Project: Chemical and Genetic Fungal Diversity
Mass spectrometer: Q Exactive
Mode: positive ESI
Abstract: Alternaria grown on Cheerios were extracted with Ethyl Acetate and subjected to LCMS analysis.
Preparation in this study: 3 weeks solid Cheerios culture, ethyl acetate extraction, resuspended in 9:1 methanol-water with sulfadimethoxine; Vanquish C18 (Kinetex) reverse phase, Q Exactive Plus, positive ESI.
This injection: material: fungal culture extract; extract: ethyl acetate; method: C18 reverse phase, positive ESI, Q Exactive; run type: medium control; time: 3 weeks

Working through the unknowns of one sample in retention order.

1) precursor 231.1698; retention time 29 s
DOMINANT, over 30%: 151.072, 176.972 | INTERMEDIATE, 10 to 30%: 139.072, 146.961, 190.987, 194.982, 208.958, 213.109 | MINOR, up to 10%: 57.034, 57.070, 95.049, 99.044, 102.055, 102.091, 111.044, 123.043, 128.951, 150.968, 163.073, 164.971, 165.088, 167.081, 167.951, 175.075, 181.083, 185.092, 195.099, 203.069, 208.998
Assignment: Ion formula C11H23N2O3+; adduct and structure open. A better scan would help confirm this. Much of the strong signal is not assigned to this ion.

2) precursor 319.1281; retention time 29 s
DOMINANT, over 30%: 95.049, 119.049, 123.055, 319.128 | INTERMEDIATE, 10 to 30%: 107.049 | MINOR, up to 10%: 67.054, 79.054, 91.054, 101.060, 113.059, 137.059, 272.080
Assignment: Ion formula probably C16H19N2O5+. Another ion of the same compound would help confirm this. Confidence 0.71.
Peak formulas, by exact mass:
67.054: C5H7+
79.054: C6H7+
91.054: C7H7+
95.049: C6H7O+
101.060: C5H9O2+
107.049: C7H7O+
113.059: C6H9O2+
119.049: C8H7O+
123.055: C6H7N2O+
137.059: C8H9O2+
319.128: precursor

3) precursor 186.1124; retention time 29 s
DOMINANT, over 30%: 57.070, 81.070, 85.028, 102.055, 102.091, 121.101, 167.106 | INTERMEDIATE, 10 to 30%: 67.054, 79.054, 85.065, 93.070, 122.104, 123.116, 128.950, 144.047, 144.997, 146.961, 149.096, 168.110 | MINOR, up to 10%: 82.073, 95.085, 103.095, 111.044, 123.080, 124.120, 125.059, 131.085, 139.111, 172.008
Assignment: Ion C9H16NO3+, likely [M+H]+ of C9H15NO3; structure open. Confidence 0.82.
Ranked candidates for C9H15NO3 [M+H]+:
CC(=O)CC(=O)NC(=O)CC(C)C (in silico), p=0.07
2-methyl-N-(3-oxobutanoyl)butanamide, CCC(C)C(=O)NC(=O)CC(C)=O, p=0.06
N-(3-oxobutanoyl)pentanamide, CCCCC(=O)NC(=O)CC(C)=O, p=0.04
not listed, p=0.83
Peak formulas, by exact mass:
57.070: C4H9+
67.054: C5H7+
79.054: C6H7+
81.070: C6H9+
85.028: C4H5O2+
85.065: C5H9O+
93.070: C7H9+ loss of C2H7NO3
95.085: C7H11+ loss of C2H5NO3
102.055: C4H8NO2+ loss of C5H8O
102.091: C5H12NO+ loss of C4H4O2
111.044: C6H7O2+ loss of C3H9NO
123.080: C8H11O+ loss of CH5NO2
125.059: C7H9O2+ loss of C2H7NO
